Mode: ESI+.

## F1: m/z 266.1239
85.031 [4]
86.063 [11]
87.046 [17] <C4H7O2+ (loss of C6H13NO5)>
97.030 [23] <C5H5O2+ (loss of C5H15NO5)>
98.061 [50] <C5H8NO+ (loss of C5H12O6)>
100.078 [6] <C5H10NO+ (loss of C5H10O6)>
104.074 [4]
109.029 [10] <C6H5O2+ (loss of C4H15NO5)>
110.060 [5] <C6H8NO+ (loss of C4H12O6)>
112.040 [4]
112.076 [5] <C6H10NO+ (loss of C4H10O6)>
116.073 [17]
122.072 [10]
124.077 [6] <C7H10NO+ (loss of C3H10O6)>
126.056 [7] <C6H8NO2+ (loss of C4H12O5)>
127.040 [6] <C6H7O3+ (loss of C4H13NO4)>
128.072 [42] <C6H10NO2+ (loss of C4H10O5)>
136.063 [70]
138.055 [4]
140.072 [13] <C7H10NO2+ (loss of C3H10O5)>
143.059 [4]
144.066 [7] <C6H10NO3+ (loss of C4H10O4)>
146.081 [5]
152.069 [4]
158.081 [4] <C7H12NO3+ (loss of C3H8O4)>
164.072 [20] <C9H10NO2+ (loss of CH10O5)>
166.085 [5]
170.082 [5] <C8H12NO3+ (loss of C2H8O4)>
182.083 [28] <C9H12NO3+ (loss of CH8O4)>
194.081 [20] <C10H12NO3+ (loss of H8O4)>
200.090 [4]
212.092 [11] <C10H14NO4+ (loss of 3 H2O)>
230.103 [49] <C10H16NO5+ (loss of 2 H2O)>
231.106 [5]
248.113 [100] <C10H18NO6+ (loss of H2O)>
249.118 [11]
Interpretation: C10H20NO7+; most likely C10H19NO7 as [M+H]+. No structure assigned. (p = 0.86). RT = 0.3 min.
Possible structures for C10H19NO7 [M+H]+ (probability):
- 1-[(3-carboxypropyl)amino]-1-deoxy-fructofuranose, O=C(O)CCCNCC1(O)OC(CO)C(O)C1O: 19%
- O=C(O)CCCNCC1(O)OCC(O)C(O)C1O: 7%
- O=CC(NCCCC(=O)O)C(O)C(O)C(O)CO (in silico): 4%
- O=C(O)CCCNC1C(O)OC(CO)C(O)C1O: 4%
- something else: 66%

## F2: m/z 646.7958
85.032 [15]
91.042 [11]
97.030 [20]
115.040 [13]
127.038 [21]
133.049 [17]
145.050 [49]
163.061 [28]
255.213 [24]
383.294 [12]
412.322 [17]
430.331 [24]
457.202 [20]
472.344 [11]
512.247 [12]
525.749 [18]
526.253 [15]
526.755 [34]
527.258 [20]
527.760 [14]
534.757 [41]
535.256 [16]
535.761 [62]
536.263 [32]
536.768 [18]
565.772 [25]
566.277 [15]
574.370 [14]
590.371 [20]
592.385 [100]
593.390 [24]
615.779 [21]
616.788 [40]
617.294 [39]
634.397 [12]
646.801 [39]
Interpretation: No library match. Formula: undetermined. Mass differences fit CH2O to 616.788. By mass alone: 115.040 C5H7O3+, 97.030 C5H5O2+. RT = 4.0 min

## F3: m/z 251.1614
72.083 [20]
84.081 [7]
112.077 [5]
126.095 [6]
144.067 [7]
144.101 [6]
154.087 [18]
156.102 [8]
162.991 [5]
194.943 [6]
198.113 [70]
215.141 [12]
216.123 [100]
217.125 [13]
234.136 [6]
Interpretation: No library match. Formula: undetermined. Mass differences fit 2 H2O to 215.141. By mass alone: 84.081 C5H10N+. RT = 0.2 min

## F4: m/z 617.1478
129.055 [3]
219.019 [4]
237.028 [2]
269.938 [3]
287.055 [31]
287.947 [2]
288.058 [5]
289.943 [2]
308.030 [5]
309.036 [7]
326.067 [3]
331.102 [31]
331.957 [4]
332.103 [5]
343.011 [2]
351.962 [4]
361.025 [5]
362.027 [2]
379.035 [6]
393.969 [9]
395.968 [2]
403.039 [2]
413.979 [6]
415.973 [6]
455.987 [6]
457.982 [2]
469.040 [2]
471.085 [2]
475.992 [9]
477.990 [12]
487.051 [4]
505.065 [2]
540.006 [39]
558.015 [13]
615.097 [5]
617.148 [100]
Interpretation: Ion formula C27H30NaO15+; adduct and structure open. RT = 3.9 min

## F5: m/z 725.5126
81.073 [5]
93.072 [8] <C7H9+>
95.085 [5] <C7H11+>
109.102 [4] <C8H13+>
121.101 [5] <C9H13+>
123.116 [7]
135.120 [4]
147.115 [6]
148.997 [17]
149.130 [4]
163.151 [5]
183.043 [10] <C5H12O5P+>
245.226 [5] <C18H29+>
263.239 [12] <C18H31O+>
337.273 [20]
574.495 [6]
596.474 [12]
597.483 [9]
598.490 [4]
599.504 [100]
600.509 [49]
601.511 [9]
722.483 [11]
723.493 [5]
Interpretation: C41H74O8P+; most likely C41H73O8P as [M+H]+. No structure assigned. (p = 0.97). RT = 9.3 min.
Possible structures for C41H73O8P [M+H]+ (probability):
- CCCCCC=CCC=CCCCCCCCC(=O)OCC(COP(=O)(O)OCC)OC(=O)CCCCCCCC=CCC=CCCCCC: 30%
- CCC=CCC=CCC=CCCCCCCCCCC(=O)OC(COC(=O)CCCCCCCC=CCCCCCC)COP(=O)(O)OCC: 9%
- something else: 61%

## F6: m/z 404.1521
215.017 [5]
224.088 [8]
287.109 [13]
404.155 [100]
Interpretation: Tentative composition C15H27NNaO10+. This scan alone may not settle the call. RT = 0.7 min

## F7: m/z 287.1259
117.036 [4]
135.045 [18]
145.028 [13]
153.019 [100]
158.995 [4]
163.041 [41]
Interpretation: Likely calcium adduct ion: CaC9H24N2O4Na+. (p = 0.50). RT = 4.4 min

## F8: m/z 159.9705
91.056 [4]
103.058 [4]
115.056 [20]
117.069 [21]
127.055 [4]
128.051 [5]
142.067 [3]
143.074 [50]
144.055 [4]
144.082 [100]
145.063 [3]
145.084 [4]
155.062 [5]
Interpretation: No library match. Formula: undetermined. RT = 1.2 min

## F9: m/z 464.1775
85.030 [22] <C4H5O2+>
97.030 [30] <C5H5O2+>
115.040 [21] <C5H7O3+>
121.031 [23]
145.050 [16] <C6H9O4+>
153.055 [100] <C8H9O3+>
158.997 [15]
189.008 [16]
209.012 [15]
219.018 [13]
229.072 [18] <C10H13O6+>
245.034 [19]
317.086 [99]
Interpretation: Likely Gaultherin, COC(=O)c1ccccc1OC1OC(COC2OCC(O)C(O)C2O)C(O)C(O)C1O or a close isomer (C19H26O12, [M+NH4]+). (p = 0.86). RT = 3.3 min.
Possible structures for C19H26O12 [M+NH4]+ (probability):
- Gaultherin, COC(=O)c1ccccc1OC1OC(COC2OCC(O)C(O)C2O)C(O)C(O)C1O: 28%
- something else: 72%

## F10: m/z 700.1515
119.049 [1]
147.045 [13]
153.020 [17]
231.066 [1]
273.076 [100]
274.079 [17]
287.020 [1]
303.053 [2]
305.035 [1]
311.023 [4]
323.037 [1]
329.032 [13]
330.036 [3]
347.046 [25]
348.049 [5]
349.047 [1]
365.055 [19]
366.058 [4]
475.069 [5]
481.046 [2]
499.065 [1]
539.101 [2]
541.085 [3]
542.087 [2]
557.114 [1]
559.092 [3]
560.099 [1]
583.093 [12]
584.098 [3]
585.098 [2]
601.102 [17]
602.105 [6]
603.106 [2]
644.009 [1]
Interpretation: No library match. Ranked ion formulas (unconfirmed): C32H30NO17+, score 0.33. RT = 4.8 min

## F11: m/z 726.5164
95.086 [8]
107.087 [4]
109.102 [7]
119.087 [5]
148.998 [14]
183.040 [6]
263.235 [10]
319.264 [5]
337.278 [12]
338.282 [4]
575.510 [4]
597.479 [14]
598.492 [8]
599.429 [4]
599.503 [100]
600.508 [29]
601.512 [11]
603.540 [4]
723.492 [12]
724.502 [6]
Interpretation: C41H74O8P+; most likely C41H73O8P as [M+H]+. No structure assigned. The selected precursor is its M+1 isotope peak. (p = 0.76). RT = 9.6 min

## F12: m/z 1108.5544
115.040 [1]
121.066 [1]
127.038 [1]
133.049 [1]
145.050 [2]
163.060 [2]
164.108 [1]
165.091 [1]
178.125 [1]
255.211 [3] <C19H27+>
256.215 [1]
273.220 [2]
295.101 [1]
325.115 [1]
383.294 [1]
394.312 [1]
412.321 [2]
430.330 [1]
435.277 [1]
472.344 [1]
490.357 [1]
574.374 [1]
634.397 [1]
1001.495 [2]
1002.499 [1]
1030.522 [6] <C50H80NO21+ (loss of C2H6O3)>
1031.530 [3] <C47H83O24+ (loss of C5H3N)>
1032.528 [1]
1048.533 [51] <C50H82NO22+ (loss of C2H4O2)>
1049.537 [27]
1050.538 [8]
1051.545 [2] <C50H83O23+ (loss of C2H3NO)>
1090.540 [7]
1091.545 [4]
1092.552 [2]
1108.553 [100] <C52H86NO24+ precursor>
Interpretation: Tentatively CC(=O)OC1C(C)CNC2C(C)C3C(CC4C5CCC6CC(OC7OC(CO)C(OC8OC(CO)C(O)C(OC9OCC(O)C(O)C9O)C8OC8OC(CO)C(O)C(O)C8O)C(O)C7O)CCC6(C)C5CCC43C)OC21O or a related isomer (C52H85NO24, [M+H]+). This scan alone may not settle the call. (p = 0.67). RT = 4.2 min.
Possible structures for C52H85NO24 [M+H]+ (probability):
- CC(=O)OC1C(C)CNC2C(C)C3C(CC4C5CCC6CC(OC7OC(CO)C(OC8OC(CO)C(O)C(OC9OCC(O)C(O)C9O)C8OC8OC(CO)C(O)C(O)C8O)C(O)C7O)CCC6(C)C5CCC43C)OC21O: 14%
- CC(=O)OC1CC(CO)CNC12OC1CC3C4CCC5CC(OC6OC(CO)C(OC7OC(CO)C(O)C(OC8OCC(O)C(O)C8O)C7OC7OC(CO)C(O)C(O)C7O)C(O)C6O)CCC5(C)C4CCC3(C)C1C2C (in silico): 4%
- something else: 82%

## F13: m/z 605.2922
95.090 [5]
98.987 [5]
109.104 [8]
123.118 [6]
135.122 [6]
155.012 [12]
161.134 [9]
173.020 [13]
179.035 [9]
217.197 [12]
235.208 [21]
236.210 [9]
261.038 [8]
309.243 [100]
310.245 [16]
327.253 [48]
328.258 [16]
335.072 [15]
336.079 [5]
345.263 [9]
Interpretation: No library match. Formula: undetermined. By mass alone: 161.134 C12H17+, 123.118 C9H15+. RT = 4.4 min

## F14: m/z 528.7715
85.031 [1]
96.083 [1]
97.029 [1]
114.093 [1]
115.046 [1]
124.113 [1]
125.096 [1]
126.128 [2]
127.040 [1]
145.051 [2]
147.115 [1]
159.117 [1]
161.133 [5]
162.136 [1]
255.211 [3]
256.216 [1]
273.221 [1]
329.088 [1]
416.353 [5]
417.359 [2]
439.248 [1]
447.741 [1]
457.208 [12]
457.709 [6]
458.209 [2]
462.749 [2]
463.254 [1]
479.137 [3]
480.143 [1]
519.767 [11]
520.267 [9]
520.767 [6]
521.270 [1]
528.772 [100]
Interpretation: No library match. Formula: undetermined. By mass alone: 126.128 C8H16N+, 124.113 C8H14N+, 114.093 C6H12NO+. RT = 4.5 min

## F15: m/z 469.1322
158.998 [1]
175.039 [2] <C10H7O3+>
177.006 [1]
185.044 [2] <C6H10NaO5+>
201.006 [1]
219.020 [1]
229.067 [2] <C17H9O+>
317.085 [26] <C11H18NaO9+ (loss of C8H8O3)>
318.087 [4]
319.091 [1]
337.088 [3]
437.107 [1] <C18H22NaO11+ (loss of CH4O)>
467.084 [1]
469.132 [100] <C19H26NaO12+ precursor>
Interpretation: Likely Gaultherin, COC(=O)c1ccccc1OC1OC(COC2OCC(O)C(O)C2O)C(O)C(O)C1O or a close isomer (C19H26O12, [M+Na]+). (p = 0.89). RT = 3.3 min.
Possible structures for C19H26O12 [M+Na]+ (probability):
- Gaultherin, COC(=O)c1ccccc1OC1OC(COC2OCC(O)C(O)C2O)C(O)C(O)C1O: 40%
- something else: 60%

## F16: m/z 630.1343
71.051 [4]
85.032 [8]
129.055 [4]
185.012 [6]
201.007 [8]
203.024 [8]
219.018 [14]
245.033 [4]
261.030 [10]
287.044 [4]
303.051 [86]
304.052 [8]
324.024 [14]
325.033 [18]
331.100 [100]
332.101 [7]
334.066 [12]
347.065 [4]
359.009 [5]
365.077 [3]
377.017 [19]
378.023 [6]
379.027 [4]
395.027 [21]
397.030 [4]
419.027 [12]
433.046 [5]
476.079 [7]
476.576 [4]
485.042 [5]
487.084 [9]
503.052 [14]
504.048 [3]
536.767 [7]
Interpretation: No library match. Ranked ion formulas (unconfirmed): C25H28NO18+, score 0.28. RT = 3.7 min

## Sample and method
Organism or sample type: Solanum lycopersicum
Acquired on: maXis
Preparation in this study: Ethanol-water (19:1) extraction of frozen solid tomato; C18 reverse-phase UHPLC on Bruker maXis Impact, positive ESI, MS and MS/MS.
Organic: yes
Method: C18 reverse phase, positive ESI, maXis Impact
Extract: ethanol-water (19:1)
Setting: Grocery Store
Treatment: fresh
Material: tomato fruit
Strain: cherry tomato
Project: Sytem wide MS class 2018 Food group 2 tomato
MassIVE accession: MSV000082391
